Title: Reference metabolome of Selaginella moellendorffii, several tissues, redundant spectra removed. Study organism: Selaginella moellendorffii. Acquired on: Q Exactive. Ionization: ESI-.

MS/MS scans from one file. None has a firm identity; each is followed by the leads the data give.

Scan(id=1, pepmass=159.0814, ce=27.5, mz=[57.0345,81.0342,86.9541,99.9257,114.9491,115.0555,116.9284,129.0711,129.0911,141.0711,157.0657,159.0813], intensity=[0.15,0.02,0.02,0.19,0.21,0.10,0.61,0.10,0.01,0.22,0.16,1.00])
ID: Mass differences fit H2O to 141.0711, CH2O to 129.0711. Assigned ions: 141.0711 C11H9-, 129.0711 C10H9-, 115.0555 C9H7-, 57.0345 C3H5O-. C11H11O-; most likely C11H12O as [M-H]-. No structure assigned.

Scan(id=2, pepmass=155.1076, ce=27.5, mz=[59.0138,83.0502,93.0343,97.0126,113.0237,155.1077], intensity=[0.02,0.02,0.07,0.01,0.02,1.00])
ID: C9H15O2-; most likely C9H16O2 as [M-H]-. No structure assigned.

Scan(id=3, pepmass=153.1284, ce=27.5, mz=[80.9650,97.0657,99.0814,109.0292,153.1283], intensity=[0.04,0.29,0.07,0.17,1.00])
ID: Mass differences fit C4H8 to 97.0657. C10H17O-; most likely C10H18O as [M-H]-. No structure assigned.
